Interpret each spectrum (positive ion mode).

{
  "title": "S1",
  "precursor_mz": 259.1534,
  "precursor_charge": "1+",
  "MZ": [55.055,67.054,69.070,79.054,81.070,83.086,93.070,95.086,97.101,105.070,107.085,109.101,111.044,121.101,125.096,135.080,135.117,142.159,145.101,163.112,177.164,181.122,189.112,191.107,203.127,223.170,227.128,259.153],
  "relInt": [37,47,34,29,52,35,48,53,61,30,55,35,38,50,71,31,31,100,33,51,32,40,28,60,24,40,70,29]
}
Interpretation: C13H23O5+; most likely C13H22O5 as [M+H]+. No structure assigned. This scan alone may not settle the call. (p = 0.81). RT 2.7 min.
Peak formulas, by exact mass: m/z 55.055 C4H7+ | m/z 67.054 C5H7+ (C8H16O5 lost) | m/z 69.070 C5H9+ (C8H14O5 lost) | m/z 79.054 C6H7+ (C7H16O5 lost) | m/z 81.070 C6H9+ (C7H14O5 lost) | m/z 83.086 C6H11+ (C7H12O5 lost) | m/z 93.070 C7H9+ (C6H14O5 lost) | m/z 95.086 C7H11+ (C6H12O5 lost) | m/z 97.101 C7H13+ (C6H10O5 lost) | m/z 105.070 C8H9+ (C5H14O5 lost) | m/z 107.085 C8H11+ (C5H12O5 lost) | m/z 109.101 C8H13+ (C5H10O5 lost) | m/z 111.044 C6H7O2+ (C7H16O3 lost) | m/z 121.101 C9H13+ (C4H10O5 lost) | m/z 125.096 C8H13O+ (C5H10O4 lost) | m/z 135.080 C9H11O+ (C4H12O4 lost) | m/z 135.117 C10H15+ (C3H8O5 lost) | m/z 145.101 C11H13+ (C2H10O5 lost) | m/z 163.112 C11H15O+ (C2H8O4 lost) | m/z 181.122 C11H17O2+ (C2H6O3 lost) | m/z 189.112 C9H17O4+ (C4H6O lost) | m/z 191.107 C12H15O2+ (CH8O3 lost) | m/z 203.127 C10H19O4+ (C3H4O lost) | m/z 227.128 C12H19O4+ (CH4O lost) | m/z 259.153 precursor

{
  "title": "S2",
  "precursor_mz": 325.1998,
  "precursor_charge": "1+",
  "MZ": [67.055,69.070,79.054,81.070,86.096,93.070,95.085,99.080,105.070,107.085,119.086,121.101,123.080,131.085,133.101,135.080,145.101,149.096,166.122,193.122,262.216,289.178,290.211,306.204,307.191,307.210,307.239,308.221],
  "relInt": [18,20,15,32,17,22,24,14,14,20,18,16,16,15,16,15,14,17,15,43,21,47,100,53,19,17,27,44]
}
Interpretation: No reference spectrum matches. Formula: undetermined. Mass differences fit H2O to 307.191, 2 H2O to 289.178. Small ions: 145.101 C11H13+, 133.101 C10H13+, 131.085 C10H11+, 121.101 C9H13+, 119.086 C9H11+, 107.085 C8H11+, 105.070 C8H9+, 95.085 C7H11+, 93.070 C7H9+, 86.096 C5H12N+, 81.070 C6H9+, 79.054 C6H7+, 69.070 C5H9+, 67.055 C5H7+. Possible markers: 86.096 (leucine or isoleucine immonium). RT 2.8 min.

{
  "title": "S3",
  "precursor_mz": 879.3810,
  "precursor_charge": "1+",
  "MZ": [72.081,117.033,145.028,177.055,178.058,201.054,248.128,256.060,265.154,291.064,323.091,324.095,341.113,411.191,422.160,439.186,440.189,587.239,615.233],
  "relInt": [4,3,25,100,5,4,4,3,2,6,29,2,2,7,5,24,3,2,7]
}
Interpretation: C48H55N4O12+; most likely C48H54N4O12 as [M+H]+. No structure assigned. This scan alone may not settle the call. (p = 0.72). RT 2.9 min.
Peak formulas, by exact mass: m/z 145.028 C9H5O2+ | m/z 177.055 C10H9O3+ | m/z 248.128 C14H18NO3+ | m/z 291.064 C18H11O4+ | m/z 411.191 C23H27N2O5+ | m/z 422.160 C24H24NO6+ | m/z 439.186 C24H27N2O6+ | m/z 615.233 C34H35N2O9+

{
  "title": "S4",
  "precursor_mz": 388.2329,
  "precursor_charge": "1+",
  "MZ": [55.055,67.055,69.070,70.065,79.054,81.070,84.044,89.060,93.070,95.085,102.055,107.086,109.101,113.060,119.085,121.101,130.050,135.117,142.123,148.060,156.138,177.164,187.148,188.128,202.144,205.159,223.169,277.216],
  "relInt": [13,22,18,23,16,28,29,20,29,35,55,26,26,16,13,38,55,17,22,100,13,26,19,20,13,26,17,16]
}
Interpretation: C19H34NO7+; most likely C19H33NO7 as [M+H]+. No structure assigned. (p = 0.75). RT 2.9 min.
Peak formulas, by exact mass: m/z 55.055 C4H7+ | m/z 67.055 C5H7+ | m/z 69.070 C5H9+ | m/z 70.065 C4H8N+ | m/z 79.054 C6H7+ | m/z 81.070 C6H9+ | m/z 84.044 C4H6NO+ | m/z 89.060 C4H9O2+ | m/z 93.070 C7H9+ | m/z 95.085 C7H11+ | m/z 102.055 C4H8NO2+ | m/z 107.086 C8H11+ | m/z 109.101 C8H13+ | m/z 113.060 C6H9O2+ | m/z 119.085 C9H11+ | m/z 121.101 C9H13+ | m/z 130.050 C5H8NO3+ | m/z 135.117 C10H15+ | m/z 142.123 C8H16NO+ | m/z 148.060 C5H10NO4+ | m/z 156.138 C9H18NO+ | m/z 177.164 C13H21+ | m/z 187.148 C14H19+ | m/z 188.128 C9H18NO3+ | m/z 202.144 C10H20NO3+ (C9H14O4 lost) | m/z 205.159 C14H21O+ (C5H13NO6 lost) | m/z 223.169 C14H23O2+ (C5H11NO5 lost) | m/z 277.216 C18H29O2+ (CH5NO5 lost)
Ranked candidates for C19H33NO7 [M+H]+: 2-(13-carboxytridecanoylamino)pentanedioic acid, O=C(O)CCCCCCCCCCCCC(=O)NC(CCC(=O)O)C(=O)O (in silico) 0.09 | CC(=CCCC(C)C(=O)NC(CCC(=O)O)C(=O)O)CCC(O)C(C)(C)O (in silico) 0.03 | other 0.88

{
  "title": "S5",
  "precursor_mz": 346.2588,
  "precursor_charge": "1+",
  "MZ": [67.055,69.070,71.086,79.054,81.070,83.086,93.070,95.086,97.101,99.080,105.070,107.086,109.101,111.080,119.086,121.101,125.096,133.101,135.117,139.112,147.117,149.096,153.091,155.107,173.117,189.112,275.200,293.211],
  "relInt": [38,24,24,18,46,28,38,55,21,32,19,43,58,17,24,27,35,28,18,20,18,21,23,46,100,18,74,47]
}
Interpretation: Tentatively the lipid FA 18:2;O3 (C18H32O5, [M+NH4]+). (p = 0.66). RT 2.9 min.
Peak formulas, by exact mass: m/z 67.055 C5H7+ | m/z 69.070 C5H9+ | m/z 71.086 C5H11+ | m/z 79.054 C6H7+ | m/z 81.070 C6H9+ | m/z 83.086 C6H11+ | m/z 93.070 C7H9+ | m/z 95.086 C7H11+ | m/z 97.101 C7H13+ | m/z 99.080 C6H11O+ | m/z 105.070 C8H9+ | m/z 107.086 C8H11+ | m/z 109.101 C8H13+ | m/z 111.080 C7H11O+ | m/z 119.086 C9H11+ | m/z 121.101 C9H13+ | m/z 125.096 C8H13O+ | m/z 133.101 C10H13+ | m/z 135.117 C10H15+ | m/z 139.112 C9H15O+ | m/z 147.117 C11H15+ (C7H21NO5 lost) | m/z 149.096 C10H13O+ (C8H23NO4 lost) | m/z 153.091 C9H13O2+ (C9H23NO3 lost) | m/z 155.107 C9H15O2+ (C9H21NO3 lost) | m/z 173.117 C9H17O3+ (C9H19NO2 lost) | m/z 189.112 C9H17O4+ (C9H19NO lost) | m/z 275.200 C18H27O2+ (H9NO3 lost) | m/z 293.211 C18H29O3+ (2 H2O + NH3 lost)

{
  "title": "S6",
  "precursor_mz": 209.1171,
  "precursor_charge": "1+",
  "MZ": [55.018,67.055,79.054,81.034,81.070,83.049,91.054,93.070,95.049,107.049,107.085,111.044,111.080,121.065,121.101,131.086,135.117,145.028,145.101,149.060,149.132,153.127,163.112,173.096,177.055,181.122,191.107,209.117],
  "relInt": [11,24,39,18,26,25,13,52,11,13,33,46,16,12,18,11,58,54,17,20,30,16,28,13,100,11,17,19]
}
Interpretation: Composition C12H17O3+; not identified further. (p = 0.99). RT 3.0 min.
Peak formulas, by exact mass: m/z 55.018 C3H3O+ (C9H14O2 lost) | m/z 67.055 C5H7+ (C7H10O3 lost) | m/z 79.054 C6H7+ (C6H10O3 lost) | m/z 81.034 C5H5O+ (C7H12O2 lost) | m/z 81.070 C6H9+ (C6H8O3 lost) | m/z 83.049 C5H7O+ (C7H10O2 lost) | m/z 91.054 C7H7+ (C5H10O3 lost) | m/z 93.070 C7H9+ (C5H8O3 lost) | m/z 95.049 C6H7O+ (C6H10O2 lost) | m/z 107.049 C7H7O+ (C5H10O2 lost) | m/z 107.085 C8H11+ (C4H6O3 lost) | m/z 111.044 C6H7O2+ (C6H10O lost) | m/z 111.080 C7H11O+ (C5H6O2 lost) | m/z 121.065 C8H9O+ (C4H8O2 lost) | m/z 121.101 C9H13+ (C3H4O3 lost) | m/z 131.086 C10H11+ (C2H6O3 lost) | m/z 135.117 C10H15+ (C2H2O3 lost) | m/z 145.101 C11H13+ (CH2O2 + H2O lost) | m/z 149.060 C9H9O2+ (C3H8O lost) | m/z 153.127 C10H17O+ (C2O2 lost) | m/z 163.112 C11H15O+ (CH2O2 lost) | m/z 173.096 C12H13O+ (2 H2O lost) | m/z 181.122 C11H17O2+ (CO lost) | m/z 191.107 C12H15O2+ (H2O lost) | m/z 209.117 precursor

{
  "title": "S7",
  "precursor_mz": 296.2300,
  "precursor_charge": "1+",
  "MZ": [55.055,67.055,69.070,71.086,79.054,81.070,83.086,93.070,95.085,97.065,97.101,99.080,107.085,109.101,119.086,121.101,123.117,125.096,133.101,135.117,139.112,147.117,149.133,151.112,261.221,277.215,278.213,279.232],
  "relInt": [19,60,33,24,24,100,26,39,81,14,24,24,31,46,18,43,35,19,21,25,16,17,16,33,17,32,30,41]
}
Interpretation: Tentative composition C18H31O3+. What was isolated is the M+1 isotope of that ion. (p = 0.88). RT 3.1 min.

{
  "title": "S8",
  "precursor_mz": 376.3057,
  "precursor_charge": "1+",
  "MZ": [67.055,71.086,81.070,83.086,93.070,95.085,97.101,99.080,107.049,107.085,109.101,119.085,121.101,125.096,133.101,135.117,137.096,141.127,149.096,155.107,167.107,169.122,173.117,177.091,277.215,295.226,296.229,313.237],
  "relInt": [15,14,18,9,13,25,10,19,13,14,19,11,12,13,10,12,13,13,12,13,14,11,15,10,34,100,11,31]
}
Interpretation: C20H42NO5+; most likely C20H38O5 as [M+NH4]+. No structure assigned. Class: Fatty Acyls. This scan alone may not settle the call. (p = 0.91). RT 3.4 min.
Peak formulas, by exact mass: m/z 67.055 C5H7+ | m/z 71.086 C5H11+ | m/z 81.070 C6H9+ | m/z 83.086 C6H11+ | m/z 93.070 C7H9+ | m/z 95.085 C7H11+ | m/z 97.101 C7H13+ | m/z 99.080 C6H11O+ | m/z 107.049 C7H7O+ | m/z 107.085 C8H11+ | m/z 109.101 C8H13+ | m/z 119.085 C9H11+ | m/z 121.101 C9H13+ | m/z 125.096 C8H13O+ | m/z 133.101 C10H13+ | m/z 135.117 C10H15+ | m/z 137.096 C9H13O+ | m/z 141.127 C9H17O+ | m/z 149.096 C10H13O+ | m/z 155.107 C9H15O2+ | m/z 167.107 C10H15O2+ | m/z 169.122 C10H17O2+ | m/z 173.117 C9H17O3+ | m/z 177.091 C11H13O2+ (C9H29NO3 lost) | m/z 277.215 C18H29O2+ (C2H13NO3 lost) | m/z 295.226 C18H31O3+ (C2H11NO2 lost) | m/z 313.237 C18H33O4+ (C2H9NO lost)

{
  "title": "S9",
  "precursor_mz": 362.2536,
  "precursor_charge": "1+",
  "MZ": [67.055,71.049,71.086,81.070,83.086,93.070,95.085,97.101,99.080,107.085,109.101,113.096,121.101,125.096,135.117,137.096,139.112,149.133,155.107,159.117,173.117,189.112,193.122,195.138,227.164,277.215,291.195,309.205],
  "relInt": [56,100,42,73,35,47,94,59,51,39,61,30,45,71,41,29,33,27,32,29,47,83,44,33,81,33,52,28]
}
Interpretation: Tentative composition C18H36NO6+. (p = 0.55). RT 3.4 min.
Peak formulas, by exact mass: m/z 67.055 C5H7+ | m/z 71.049 C4H7O+ | m/z 71.086 C5H11+ | m/z 81.070 C6H9+ | m/z 83.086 C6H11+ | m/z 93.070 C7H9+ | m/z 95.085 C7H11+ | m/z 97.101 C7H13+ | m/z 99.080 C6H11O+ | m/z 107.085 C8H11+ | m/z 109.101 C8H13+ | m/z 113.096 C7H13O+ | m/z 121.101 C9H13+ | m/z 125.096 C8H13O+ | m/z 135.117 C10H15+ | m/z 137.096 C9H13O+ | m/z 139.112 C9H15O+ | m/z 149.133 C11H17+ | m/z 155.107 C9H15O2+ | m/z 159.117 C12H15+ | m/z 173.117 C9H17O3+ (C9H19NO3 lost) | m/z 189.112 C9H17O4+ (C9H19NO2 lost) | m/z 193.122 C12H17O2+ (C6H19NO4 lost) | m/z 195.138 C12H19O2+ (C6H17NO4 lost) | m/z 227.164 C13H23O3+ (C5H13NO3 lost) | m/z 291.195 C18H27O3+ (H9NO3 lost) | m/z 309.205 C18H29O4+ (2 H2O + NH3 lost)
Ranked candidates for C18H32O6 [M+NH4]+: delta14-9-PhytoF, CCC(O)C=CC(O)C1CC(O)C(CCCCCCCC(=O)O)O1 0.07 | FA 18:2+4O, CCC(O)C1CC(O)C(C=CC(O)CCCCCCCC(=O)O)O1 0.05 | delta14-10-PhytoF, CCC(O)C=CC1OC(C(O)CCCCCCCC(=O)O)CC1O 0.04 | other 0.84

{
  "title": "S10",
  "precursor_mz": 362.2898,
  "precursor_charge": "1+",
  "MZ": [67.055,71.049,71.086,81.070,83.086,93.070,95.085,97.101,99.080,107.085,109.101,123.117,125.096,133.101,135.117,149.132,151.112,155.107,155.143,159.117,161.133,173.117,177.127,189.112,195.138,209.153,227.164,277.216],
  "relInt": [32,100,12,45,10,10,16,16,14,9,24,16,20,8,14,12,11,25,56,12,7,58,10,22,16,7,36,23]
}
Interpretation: Tentatively the lipid FA 19:1;O3 (C19H36O5, [M+NH4]+). (p = 0.65). RT 3.5 min.
Peak formulas, by exact mass: m/z 67.055 C5H7+ | m/z 71.049 C4H7O+ | m/z 71.086 C5H11+ | m/z 81.070 C6H9+ | m/z 83.086 C6H11+ | m/z 93.070 C7H9+ | m/z 95.085 C7H11+ | m/z 97.101 C7H13+ | m/z 99.080 C6H11O+ | m/z 107.085 C8H11+ | m/z 109.101 C8H13+ | m/z 123.117 C9H15+ | m/z 125.096 C8H13O+ | m/z 133.101 C10H13+ | m/z 135.117 C10H15+ | m/z 149.132 C11H17+ | m/z 151.112 C10H15O+ | m/z 155.107 C9H15O2+ | m/z 155.143 C10H19O+ | m/z 159.117 C12H15+ | m/z 161.133 C12H17+ | m/z 173.117 C9H17O3+ (C10H23NO2 lost) | m/z 177.127 C12H17O+ (C7H23NO4 lost) | m/z 189.112 C9H17O4+ (C10H23NO lost) | m/z 195.138 C12H19O2+ (C7H21NO3 lost) | m/z 277.216 C18H29O2+ (CH11NO3 lost)

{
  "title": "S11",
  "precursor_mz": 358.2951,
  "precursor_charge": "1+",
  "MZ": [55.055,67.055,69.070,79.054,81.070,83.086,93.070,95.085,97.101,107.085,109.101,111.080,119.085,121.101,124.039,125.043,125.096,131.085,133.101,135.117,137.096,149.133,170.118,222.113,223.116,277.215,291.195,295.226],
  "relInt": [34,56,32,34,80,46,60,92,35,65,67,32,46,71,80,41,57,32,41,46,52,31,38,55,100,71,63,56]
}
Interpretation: Composition C20H40NO4+; not identified further. This scan alone may not settle the call. (p = 0.92). RT 3.5 min.
Peak formulas, by exact mass: m/z 55.055 C4H7+ | m/z 67.055 C5H7+ | m/z 69.070 C5H9+ | m/z 79.054 C6H7+ | m/z 81.070 C6H9+ | m/z 83.086 C6H11+ | m/z 93.070 C7H9+ | m/z 95.085 C7H11+ | m/z 97.101 C7H13+ | m/z 107.085 C8H11+ | m/z 109.101 C8H13+ | m/z 111.080 C7H11O+ | m/z 119.085 C9H11+ | m/z 121.101 C9H13+ | m/z 124.039 C6H6NO2+ | m/z 125.096 C8H13O+ | m/z 131.085 C10H11+ | m/z 133.101 C10H13+ | m/z 135.117 C10H15+ | m/z 137.096 C9H13O+ | m/z 149.133 C11H17+ | m/z 170.118 C9H16NO2+ (C11H24O2 lost) | m/z 277.215 C18H29O2+ (C2H11NO2 lost) | m/z 295.226 C18H31O3+ (C2H9NO lost)

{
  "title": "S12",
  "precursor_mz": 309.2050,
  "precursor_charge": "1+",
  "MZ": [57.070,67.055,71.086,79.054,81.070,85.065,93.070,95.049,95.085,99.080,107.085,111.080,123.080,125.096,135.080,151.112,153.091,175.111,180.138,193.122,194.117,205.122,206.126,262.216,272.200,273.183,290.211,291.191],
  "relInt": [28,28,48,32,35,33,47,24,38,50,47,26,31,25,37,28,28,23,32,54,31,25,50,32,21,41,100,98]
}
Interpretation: Composition C18H29O4+; not identified further. (p = 0.95). RT 3.5 min.
Peak formulas, by exact mass: m/z 57.070 C4H9+ | m/z 67.055 C5H7+ | m/z 71.086 C5H11+ | m/z 79.054 C6H7+ | m/z 81.070 C6H9+ | m/z 85.065 C5H9O+ | m/z 93.070 C7H9+ | m/z 95.049 C6H7O+ | m/z 95.085 C7H11+ | m/z 99.080 C6H11O+ | m/z 107.085 C8H11+ | m/z 111.080 C7H11O+ (C11H18O3 lost) | m/z 123.080 C8H11O+ (C10H18O3 lost) | m/z 125.096 C8H13O+ (C10H16O3 lost) | m/z 135.080 C9H11O+ (C9H18O3 lost) | m/z 151.112 C10H15O+ (C8H14O3 lost) | m/z 153.091 C9H13O2+ (C9H16O2 lost) | m/z 175.111 C12H15O+ (C6H14O3 lost) | m/z 193.122 C12H17O2+ (C6H12O2 lost) | m/z 205.122 C13H17O2+ (C5H12O2 lost)

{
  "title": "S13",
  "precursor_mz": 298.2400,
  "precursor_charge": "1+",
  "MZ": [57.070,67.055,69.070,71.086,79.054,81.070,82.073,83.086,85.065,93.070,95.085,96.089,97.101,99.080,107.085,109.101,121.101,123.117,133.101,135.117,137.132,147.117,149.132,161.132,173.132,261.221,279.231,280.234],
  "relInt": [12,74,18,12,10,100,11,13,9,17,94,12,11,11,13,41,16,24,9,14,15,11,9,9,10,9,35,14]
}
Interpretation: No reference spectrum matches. Formula: undetermined. Small ions: 97.101 C7H13+, 95.085 C7H11+, 93.070 C7H9+, 83.086 C6H11+, 81.070 C6H9+, 79.054 C6H7+, 71.086 C5H11+, 69.070 C5H9+, 67.055 C5H7+, 57.070 C4H9+. RT 3.6 min.

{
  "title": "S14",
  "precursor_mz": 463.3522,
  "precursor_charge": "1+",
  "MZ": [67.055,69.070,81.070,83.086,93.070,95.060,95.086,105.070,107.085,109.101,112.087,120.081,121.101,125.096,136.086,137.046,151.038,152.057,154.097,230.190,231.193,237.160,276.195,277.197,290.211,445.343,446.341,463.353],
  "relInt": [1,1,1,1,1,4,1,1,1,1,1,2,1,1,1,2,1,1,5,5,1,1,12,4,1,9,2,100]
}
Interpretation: Tentative composition C27H47N2O4+. (p = 0.55). RT 3.6 min.
Peak formulas, by exact mass: m/z 67.055 C5H7+ | m/z 69.070 C5H9+ | m/z 81.070 C6H9+ | m/z 83.086 C6H11+ | m/z 93.070 C7H9+ | m/z 95.060 C5H7N2+ | m/z 95.086 C7H11+ | m/z 105.070 C8H9+ | m/z 107.085 C8H11+ | m/z 109.101 C8H13+ | m/z 120.081 C8H10N+ | m/z 121.101 C9H13+ | m/z 125.096 C8H13O+ | m/z 151.038 C8H7O3+ | m/z 230.190 C16H24N+ | m/z 237.160 C13H21N2O2+ | m/z 276.195 C17H26NO2+ (C10H21NO2 lost) | m/z 290.211 C18H28NO2+ (C9H19NO2 lost) | m/z 445.343 C27H45N2O3+ (H2O lost) | m/z 463.353 precursor

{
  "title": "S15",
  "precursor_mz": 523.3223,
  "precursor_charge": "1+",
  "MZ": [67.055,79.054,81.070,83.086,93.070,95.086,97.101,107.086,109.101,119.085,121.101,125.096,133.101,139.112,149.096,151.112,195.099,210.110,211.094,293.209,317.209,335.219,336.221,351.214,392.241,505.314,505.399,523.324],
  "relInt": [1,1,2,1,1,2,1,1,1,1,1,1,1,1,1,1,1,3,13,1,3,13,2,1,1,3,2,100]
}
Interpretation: C27H48NaO8+; most likely C27H48O8 as [M+Na]+. No structure assigned. (p = 0.75). RT 3.7 min.
Peak formulas, by exact mass: m/z 67.055 C5H7+ | m/z 79.054 C6H7+ | m/z 81.070 C6H9+ | m/z 83.086 C6H11+ | m/z 93.070 C7H9+ | m/z 95.086 C7H11+ | m/z 97.101 C7H13+ | m/z 107.086 C8H11+ | m/z 109.101 C8H13+ | m/z 119.085 C9H11+ | m/z 121.101 C9H13+ | m/z 125.096 C8H13O+ | m/z 133.101 C10H13+ | m/z 139.112 C9H15O+ | m/z 149.096 C10H13O+ | m/z 151.112 C10H15O+ | m/z 195.099 C9H16NaO3+ | m/z 211.094 C9H16NaO4+ | m/z 293.209 C16H30NaO3+ | m/z 317.209 C18H30NaO3+ | m/z 335.219 C18H32NaO4+ (C9H16O4 lost) | m/z 351.214 C18H32NaO5+ (C9H16O3 lost) | m/z 505.314 C27H46NaO7+ (H2O lost) | m/z 523.324 precursor

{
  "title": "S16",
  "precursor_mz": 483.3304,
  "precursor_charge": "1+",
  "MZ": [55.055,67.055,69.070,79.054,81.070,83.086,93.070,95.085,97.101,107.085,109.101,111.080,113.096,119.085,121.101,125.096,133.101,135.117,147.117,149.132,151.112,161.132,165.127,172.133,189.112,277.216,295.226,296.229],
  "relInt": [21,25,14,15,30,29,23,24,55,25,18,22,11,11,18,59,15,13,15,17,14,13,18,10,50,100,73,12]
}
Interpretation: Tentative composition C27H47O7+. The call may need more than this one scan. (p = 0.53). RT 3.7 min.
Peak formulas, by exact mass: m/z 55.055 C4H7+ | m/z 67.055 C5H7+ | m/z 69.070 C5H9+ | m/z 79.054 C6H7+ | m/z 81.070 C6H9+ | m/z 83.086 C6H11+ | m/z 93.070 C7H9+ | m/z 95.085 C7H11+ | m/z 97.101 C7H13+ | m/z 107.085 C8H11+ | m/z 109.101 C8H13+ | m/z 111.080 C7H11O+ | m/z 113.096 C7H13O+ | m/z 119.085 C9H11+ | m/z 121.101 C9H13+ | m/z 125.096 C8H13O+ | m/z 133.101 C10H13+ | m/z 135.117 C10H15+ | m/z 147.117 C11H15+ | m/z 149.132 C11H17+ | m/z 151.112 C10H15O+ | m/z 161.132 C12H17+ | m/z 165.127 C11H17O+ | m/z 189.112 C9H17O4+ | m/z 277.216 C18H29O2+ | m/z 295.226 C18H31O3+ (C9H16O4 lost)

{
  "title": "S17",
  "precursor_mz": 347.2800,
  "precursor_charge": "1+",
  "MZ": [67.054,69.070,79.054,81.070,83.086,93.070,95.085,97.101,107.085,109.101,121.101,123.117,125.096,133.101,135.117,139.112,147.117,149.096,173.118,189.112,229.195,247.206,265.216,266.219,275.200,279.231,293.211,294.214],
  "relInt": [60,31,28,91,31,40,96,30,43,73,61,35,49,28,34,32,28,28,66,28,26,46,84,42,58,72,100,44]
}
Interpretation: C19H39O5+; most likely C19H38O5 as [M+H]+. No structure assigned. (p = 0.88). RT 3.8 min.
Peak formulas, by exact mass: m/z 67.054 C5H7+ | m/z 69.070 C5H9+ | m/z 79.054 C6H7+ | m/z 81.070 C6H9+ | m/z 83.086 C6H11+ | m/z 93.070 C7H9+ | m/z 95.085 C7H11+ | m/z 97.101 C7H13+ | m/z 107.085 C8H11+ | m/z 109.101 C8H13+ | m/z 121.101 C9H13+ | m/z 123.117 C9H15+ | m/z 125.096 C8H13O+ | m/z 133.101 C10H13+ | m/z 135.117 C10H15+ | m/z 139.112 C9H15O+ | m/z 147.117 C11H15+ | m/z 149.096 C10H13O+ (C9H26O4 lost) | m/z 173.118 C9H17O3+ (C10H22O2 lost) | m/z 189.112 C9H17O4+ (C10H22O lost) | m/z 229.195 C17H25+ (C2H14O5 lost) | m/z 247.206 C17H27O+ (C2H12O4 lost) | m/z 265.216 C17H29O2+ (C2H10O3 lost) | m/z 279.231 C18H31O2+ (CH8O3 lost)

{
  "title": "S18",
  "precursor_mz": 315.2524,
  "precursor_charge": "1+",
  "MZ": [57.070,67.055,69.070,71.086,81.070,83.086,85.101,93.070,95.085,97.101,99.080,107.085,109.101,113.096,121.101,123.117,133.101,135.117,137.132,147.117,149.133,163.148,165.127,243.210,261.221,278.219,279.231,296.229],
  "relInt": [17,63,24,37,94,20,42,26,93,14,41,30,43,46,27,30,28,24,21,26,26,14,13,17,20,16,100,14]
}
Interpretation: C18H35O4+; most likely C18H34O4 as [M+H]+. No structure assigned. (p = 0.93). RT 3.9 min.
Peak formulas, by exact mass: m/z 57.070 C4H9+ | m/z 67.055 C5H7+ | m/z 69.070 C5H9+ | m/z 71.086 C5H11+ | m/z 81.070 C6H9+ | m/z 83.086 C6H11+ | m/z 85.101 C6H13+ | m/z 93.070 C7H9+ | m/z 95.085 C7H11+ | m/z 97.101 C7H13+ | m/z 99.080 C6H11O+ | m/z 107.085 C8H11+ | m/z 109.101 C8H13+ | m/z 113.096 C7H13O+ | m/z 121.101 C9H13+ (C9H22O4 lost) | m/z 123.117 C9H15+ (C9H20O4 lost) | m/z 133.101 C10H13+ (C8H22O4 lost) | m/z 135.117 C10H15+ (C8H20O4 lost) | m/z 137.132 C10H17+ (C8H18O4 lost) | m/z 147.117 C11H15+ (C7H20O4 lost) | m/z 149.133 C11H17+ (C7H18O4 lost) | m/z 163.148 C12H19+ (C6H16O4 lost) | m/z 165.127 C11H17O+ (C7H18O3 lost) | m/z 243.210 C18H27+ (H8O4 lost) | m/z 261.221 C18H29O+ (3 H2O lost) | m/z 279.231 C18H31O2+ (2 H2O lost)

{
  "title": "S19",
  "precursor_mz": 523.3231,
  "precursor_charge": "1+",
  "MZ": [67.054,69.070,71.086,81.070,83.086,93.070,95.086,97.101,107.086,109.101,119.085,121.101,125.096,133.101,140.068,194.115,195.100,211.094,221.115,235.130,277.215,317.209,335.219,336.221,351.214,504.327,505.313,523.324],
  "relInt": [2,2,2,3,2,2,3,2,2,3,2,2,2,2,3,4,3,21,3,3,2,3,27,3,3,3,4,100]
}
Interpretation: C27H48NaO8+; most likely C27H48O8 as [M+Na]+. No structure assigned. (p = 0.75). RT 3.9 min.
Peak formulas, by exact mass: m/z 67.054 C5H7+ | m/z 69.070 C5H9+ | m/z 71.086 C5H11+ | m/z 81.070 C6H9+ | m/z 83.086 C6H11+ | m/z 93.070 C7H9+ | m/z 95.086 C7H11+ | m/z 97.101 C7H13+ | m/z 107.086 C8H11+ | m/z 109.101 C8H13+ | m/z 119.085 C9H11+ | m/z 121.101 C9H13+ | m/z 125.096 C8H13O+ | m/z 133.101 C10H13+ | m/z 195.100 C9H16NaO3+ | m/z 211.094 C9H16NaO4+ | m/z 221.115 C11H18NaO3+ | m/z 235.130 C12H20NaO3+ | m/z 317.209 C18H30NaO3+ | m/z 335.219 C18H32NaO4+ (C9H16O4 lost) | m/z 351.214 C18H32NaO5+ (C9H16O3 lost) | m/z 505.313 C27H46NaO7+ (H2O lost) | m/z 523.324 precursor

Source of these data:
Source given for the study: environmental samples
MS platform: Q Exactive
Preparation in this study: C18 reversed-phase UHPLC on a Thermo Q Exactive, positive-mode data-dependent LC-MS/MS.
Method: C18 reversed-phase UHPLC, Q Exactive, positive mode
Title: EMP 500 Metabolomics
MassIVE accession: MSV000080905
